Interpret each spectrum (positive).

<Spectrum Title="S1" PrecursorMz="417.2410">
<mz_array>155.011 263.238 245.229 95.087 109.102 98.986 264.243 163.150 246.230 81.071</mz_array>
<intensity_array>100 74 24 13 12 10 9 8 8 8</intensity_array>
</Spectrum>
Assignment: Tentative composition C21H38O6P+. Observed at 494 s.
Candidates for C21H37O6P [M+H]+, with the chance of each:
CPA(18:2(9Z,12Z)/0:0), CCCCCC=CCC=CCCCCCCCC(=O)OCC1COP(=O)(O)O1: 0.43
other: 0.57
Assigned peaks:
263.238 C18H31O+
163.150 C12H19+
155.011 C3H8O5P+
109.102 C8H13+
98.986 H4O4P+
95.087 C7H11+
81.071 C6H9+

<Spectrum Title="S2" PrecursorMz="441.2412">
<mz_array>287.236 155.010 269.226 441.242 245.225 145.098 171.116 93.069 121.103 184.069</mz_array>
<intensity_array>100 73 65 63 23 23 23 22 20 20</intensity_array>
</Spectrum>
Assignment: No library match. No formula scored well. Low-mass fragments fit 145.098 C6H13N2O2+. Observed at 499 s.

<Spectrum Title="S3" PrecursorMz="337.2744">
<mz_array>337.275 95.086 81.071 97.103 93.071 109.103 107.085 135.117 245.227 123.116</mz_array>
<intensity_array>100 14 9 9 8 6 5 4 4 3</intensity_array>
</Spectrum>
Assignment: Ion formula C21H37O3+; adduct and structure open. Observed at 494 s.

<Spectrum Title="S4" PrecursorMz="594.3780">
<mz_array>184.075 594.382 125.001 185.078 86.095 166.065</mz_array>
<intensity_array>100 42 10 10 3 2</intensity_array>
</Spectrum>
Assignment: A weak lead: PC 21:1;O, C29H56NO9P, [M+H]+. Observed at 503 s.
Assigned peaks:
594.382 C29H57NO9P+ (precursor)
184.075 C5H15NO4P+
125.001 C2H6O4P+

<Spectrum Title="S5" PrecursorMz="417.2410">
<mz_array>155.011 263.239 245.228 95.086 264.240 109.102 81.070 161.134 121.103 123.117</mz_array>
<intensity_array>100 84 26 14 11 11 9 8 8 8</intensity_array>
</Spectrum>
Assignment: Tentative composition C21H38O6P+. Observed at 492 s.
Candidates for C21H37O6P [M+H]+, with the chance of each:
CPA(18:2(9Z,12Z)/0:0), CCCCCC=CCC=CCCCCCCCC(=O)OCC1COP(=O)(O)O1: 0.43
other: 0.57
Assigned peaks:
263.239 C18H31O+
245.228 C18H29+
161.134 C12H17+
155.011 C3H8O5P+
123.117 C9H15+
121.103 C9H13+
109.102 C8H13+
95.086 C7H11+
81.070 C6H9+

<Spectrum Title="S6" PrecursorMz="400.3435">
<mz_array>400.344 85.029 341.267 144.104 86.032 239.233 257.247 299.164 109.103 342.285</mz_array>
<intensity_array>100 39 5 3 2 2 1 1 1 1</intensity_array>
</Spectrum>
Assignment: Ion formula C23H46NO4+; adduct and structure open. Class: Fatty Acyls. A better scan would help confirm this. Observed at 492 s.
Assigned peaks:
400.344 C23H46NO4+ (precursor)
85.029 C4H5O2+

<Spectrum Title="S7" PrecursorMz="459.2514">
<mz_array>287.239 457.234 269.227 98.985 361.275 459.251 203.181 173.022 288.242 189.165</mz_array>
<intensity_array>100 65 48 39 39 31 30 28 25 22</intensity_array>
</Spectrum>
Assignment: A weak lead: LPA 20:4, C23H39O7P, [M+H]+. Observed at 493 s.
Assigned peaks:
459.251 C23H40O7P+ (precursor)
361.275 C23H37O3+ (loss of H3PO4)
287.239 C20H31O+
269.227 C20H29+
203.181 C15H23+
189.165 C14H21+
173.022 C3H10O6P+
98.985 H4O4P+

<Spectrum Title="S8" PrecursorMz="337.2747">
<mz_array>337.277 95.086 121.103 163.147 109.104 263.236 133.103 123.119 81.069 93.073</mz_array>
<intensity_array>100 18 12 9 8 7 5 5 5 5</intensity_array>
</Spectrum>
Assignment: Ion formula C21H37O3+; adduct and structure open. Observed at 496 s.

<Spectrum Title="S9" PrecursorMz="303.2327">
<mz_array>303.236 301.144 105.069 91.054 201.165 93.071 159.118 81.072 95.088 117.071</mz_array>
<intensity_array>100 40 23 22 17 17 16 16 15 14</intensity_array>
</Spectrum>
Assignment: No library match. No formula scored well. Low-mass fragments fit 159.118 C12H15+, 117.071 C9H9+, 93.071 C7H9+, 91.054 C7H7+. Observed at 503 s.

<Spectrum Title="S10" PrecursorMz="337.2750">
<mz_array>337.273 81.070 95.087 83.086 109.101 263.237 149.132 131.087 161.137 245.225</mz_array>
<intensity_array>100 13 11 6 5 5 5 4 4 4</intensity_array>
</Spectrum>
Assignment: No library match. Candidate ion formulas, none certain: C21H37O3+ 0.66. Under C21H37O3+: main product ions: 263.237 C18H31O+, 131.087 C10H11+, 109.101 C8H13+, 95.087 C7H11+, 83.086 C6H11+, 81.070 C6H9+. Observed at 491 s.

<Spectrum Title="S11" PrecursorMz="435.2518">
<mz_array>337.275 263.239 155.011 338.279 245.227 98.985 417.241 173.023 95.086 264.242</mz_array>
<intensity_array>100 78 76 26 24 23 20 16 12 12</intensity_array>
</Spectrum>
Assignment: A weak lead: LPA 18:2, C21H39O7P, [M+H]+. Observed at 490 s.
Assigned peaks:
417.241 C21H38O6P+ (loss of H2O)
337.275 C21H37O3+ (loss of H3PO4)
263.239 C18H31O+
245.227 C18H29+
173.023 C3H10O6P+
155.011 C3H8O5P+
98.985 H4O4P+
95.086 C7H11+

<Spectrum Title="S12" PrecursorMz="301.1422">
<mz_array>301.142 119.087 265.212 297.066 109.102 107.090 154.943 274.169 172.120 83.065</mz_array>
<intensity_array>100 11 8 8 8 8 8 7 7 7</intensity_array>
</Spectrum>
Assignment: Tentative composition C16H22NaO4+. Observed at 505 s.

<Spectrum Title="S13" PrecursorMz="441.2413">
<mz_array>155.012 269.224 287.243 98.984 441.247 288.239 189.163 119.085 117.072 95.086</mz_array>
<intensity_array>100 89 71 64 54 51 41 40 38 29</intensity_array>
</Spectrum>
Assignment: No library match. No formula scored well. Low-mass fragments fit 95.086 C7H11+. Observed at 498 s.

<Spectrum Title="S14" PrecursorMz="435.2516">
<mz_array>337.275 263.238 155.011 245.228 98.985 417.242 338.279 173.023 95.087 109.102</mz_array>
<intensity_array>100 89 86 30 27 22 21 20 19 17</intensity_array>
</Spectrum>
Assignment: A weak lead: LPA 18:2, C21H39O7P, [M+H]+. Observed at 492 s.
Assigned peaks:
417.242 C21H38O6P+ (loss of H2O)
337.275 C21H37O3+ (loss of H3PO4)
263.238 C18H31O+
245.228 C18H29+
173.023 C3H10O6P+
155.011 C3H8O5P+
109.102 C8H13+
98.985 H4O4P+
95.087 C7H11+

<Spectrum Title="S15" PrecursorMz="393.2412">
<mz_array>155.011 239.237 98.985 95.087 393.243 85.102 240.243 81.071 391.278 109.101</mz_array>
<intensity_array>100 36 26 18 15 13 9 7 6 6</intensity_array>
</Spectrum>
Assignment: Tentative composition C19H38O6P+. Observed at 509 s.
Candidates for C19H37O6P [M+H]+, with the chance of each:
CPA(16:0/0:0), CCCCCCCCCCCCCCCC(=O)OCC1COP(=O)(O)O1: 0.44
other: 0.56
Assigned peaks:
393.243 C19H38O6P+ (precursor)
239.237 C16H31O+
155.011 C3H8O5P+
109.101 C8H13+
98.985 H4O4P+
95.087 C7H11+
85.102 C6H13+
81.071 C6H9+

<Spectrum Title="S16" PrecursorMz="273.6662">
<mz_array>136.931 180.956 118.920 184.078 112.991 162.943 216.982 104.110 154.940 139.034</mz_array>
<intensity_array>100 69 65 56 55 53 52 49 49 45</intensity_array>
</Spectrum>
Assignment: Reads as inorganic or metal-containing ion. A better scan would help confirm this. Observed at 499 s.

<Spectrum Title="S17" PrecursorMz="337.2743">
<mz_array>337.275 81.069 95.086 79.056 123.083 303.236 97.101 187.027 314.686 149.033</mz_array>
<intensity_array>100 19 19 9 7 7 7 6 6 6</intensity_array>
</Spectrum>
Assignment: Ion formula C21H37O3+; adduct and structure open. Observed at 499 s.

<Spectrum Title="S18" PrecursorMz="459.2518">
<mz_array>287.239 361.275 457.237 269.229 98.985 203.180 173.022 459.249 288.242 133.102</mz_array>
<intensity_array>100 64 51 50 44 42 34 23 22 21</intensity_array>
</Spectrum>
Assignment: A weak lead: LPA 20:4, C23H39O7P, [M+H]+. Observed at 496 s.
Assigned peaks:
459.249 C23H40O7P+ (precursor)
361.275 C23H37O3+ (loss of H3PO4)
287.239 C20H31O+
203.180 C15H23+
173.022 C3H10O6P+
133.102 C10H13+
98.985 H4O4P+

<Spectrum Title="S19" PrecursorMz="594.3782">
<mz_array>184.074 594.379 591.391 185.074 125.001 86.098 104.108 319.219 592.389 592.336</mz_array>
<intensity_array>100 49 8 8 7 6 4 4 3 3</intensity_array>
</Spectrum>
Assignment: A weak lead: PC 21:1;O, C29H56NO9P, [M+H]+. Observed at 505 s.
Assigned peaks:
594.379 C29H57NO9P+ (precursor)
184.074 C5H15NO4P+
125.001 C2H6O4P+
86.098 C5H12N+

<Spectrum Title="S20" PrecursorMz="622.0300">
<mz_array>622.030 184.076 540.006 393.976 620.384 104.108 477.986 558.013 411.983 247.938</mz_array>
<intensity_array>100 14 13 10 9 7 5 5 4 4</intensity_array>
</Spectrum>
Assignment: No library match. No formula scored well. Low-mass fragments fit 104.108 C5H14NO+. Observed at 510 s.

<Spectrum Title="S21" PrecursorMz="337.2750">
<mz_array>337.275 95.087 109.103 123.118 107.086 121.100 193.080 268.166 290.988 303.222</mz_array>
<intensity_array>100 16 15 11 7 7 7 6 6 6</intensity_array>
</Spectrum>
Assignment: Ion formula C21H37O3+; adduct and structure open. Observed at 497 s.

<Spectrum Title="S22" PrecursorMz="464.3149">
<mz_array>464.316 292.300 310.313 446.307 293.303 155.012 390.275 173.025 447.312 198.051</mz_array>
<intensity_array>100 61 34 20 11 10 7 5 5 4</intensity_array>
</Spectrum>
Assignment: Ion C23H47NO6P+, likely [M+H]+ of C23H46NO6P; structure open. Observed at 495 s.

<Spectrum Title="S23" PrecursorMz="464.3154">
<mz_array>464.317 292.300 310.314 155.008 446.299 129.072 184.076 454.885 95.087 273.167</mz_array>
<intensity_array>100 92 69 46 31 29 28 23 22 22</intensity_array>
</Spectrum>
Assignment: Ion formula C23H47NO6P+; adduct and structure open. A better scan would help confirm this. Observed at 503 s.

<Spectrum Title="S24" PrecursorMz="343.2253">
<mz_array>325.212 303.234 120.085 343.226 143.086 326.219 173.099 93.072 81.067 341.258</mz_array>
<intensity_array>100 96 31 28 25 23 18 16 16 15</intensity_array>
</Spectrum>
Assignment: Tentative composition C20H32NaO3+. Observed at 501 s.

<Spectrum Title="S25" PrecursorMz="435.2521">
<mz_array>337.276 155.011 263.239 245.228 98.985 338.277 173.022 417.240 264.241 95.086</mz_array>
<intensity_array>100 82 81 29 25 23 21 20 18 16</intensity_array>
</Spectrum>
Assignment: A weak lead: LPA 18:2, C21H39O7P, [M+H]+. Observed at 491 s.
Assigned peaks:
417.240 C21H38O6P+ (loss of H2O)
337.276 C21H37O3+ (loss of H3PO4)
263.239 C18H31O+
245.228 C18H29+
173.022 C3H10O6P+
155.011 C3H8O5P+
98.985 H4O4P+
95.086 C7H11+

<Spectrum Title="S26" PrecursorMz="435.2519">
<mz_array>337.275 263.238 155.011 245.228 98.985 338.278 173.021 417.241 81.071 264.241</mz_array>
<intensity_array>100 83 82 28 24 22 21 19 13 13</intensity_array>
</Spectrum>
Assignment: A weak lead: LPA 18:2, C21H39O7P, [M+H]+. Observed at 493 s.
Assigned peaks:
417.241 C21H38O6P+ (loss of H2O)
337.275 C21H37O3+ (loss of H3PO4)
263.238 C18H31O+
245.228 C18H29+
173.021 C3H10O6P+
155.011 C3H8O5P+
98.985 H4O4P+
81.071 C6H9+

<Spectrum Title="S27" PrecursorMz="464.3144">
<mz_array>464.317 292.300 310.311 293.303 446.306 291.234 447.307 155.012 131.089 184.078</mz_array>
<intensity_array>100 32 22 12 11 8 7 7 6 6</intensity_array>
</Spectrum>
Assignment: Ion formula C23H47NO6P+; adduct and structure open. Observed at 502 s.

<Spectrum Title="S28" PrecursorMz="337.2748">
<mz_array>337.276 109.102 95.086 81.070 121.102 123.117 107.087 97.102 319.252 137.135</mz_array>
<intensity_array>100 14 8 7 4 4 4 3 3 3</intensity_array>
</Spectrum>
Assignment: Ion formula C21H37O3+; adduct and structure open. Observed at 493 s.

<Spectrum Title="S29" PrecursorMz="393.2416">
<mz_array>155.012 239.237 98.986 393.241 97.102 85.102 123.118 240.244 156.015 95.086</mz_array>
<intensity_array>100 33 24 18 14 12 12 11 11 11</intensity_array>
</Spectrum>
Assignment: Tentative composition C19H38O6P+. A better scan would help confirm this. Observed at 506 s.
Assigned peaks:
393.241 C19H38O6P+ (precursor)
155.012 C3H8O5P+
123.118 C9H15+
98.986 H4O4P+
97.102 C7H13+
95.086 C7H11+
85.102 C6H13+

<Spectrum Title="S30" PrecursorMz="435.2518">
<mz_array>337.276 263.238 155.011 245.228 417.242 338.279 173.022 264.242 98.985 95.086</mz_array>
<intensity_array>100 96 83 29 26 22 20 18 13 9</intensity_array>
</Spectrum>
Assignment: A weak lead: LPA 18:2, C21H39O7P, [M+H]+. Observed at 495 s.
Assigned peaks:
417.242 C21H38O6P+ (loss of H2O)
337.276 C21H37O3+ (loss of H3PO4)
263.238 C18H31O+
245.228 C18H29+
173.022 C3H10O6P+
155.011 C3H8O5P+
98.985 H4O4P+
95.086 C7H11+

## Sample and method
Species: Homo sapiens
Mass spectrometer: maXis 4G
Preparation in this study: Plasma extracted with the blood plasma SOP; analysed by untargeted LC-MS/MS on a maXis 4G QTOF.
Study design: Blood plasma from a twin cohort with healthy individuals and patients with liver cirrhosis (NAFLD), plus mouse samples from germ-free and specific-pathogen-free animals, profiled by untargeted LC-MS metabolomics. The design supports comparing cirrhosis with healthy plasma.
Material: blood plasma
Clinical group: healthy
Data set: Nobel twin study blood plasma
Keywords: blood, serum, twins, NAFLD, Cirrhosis
Accession: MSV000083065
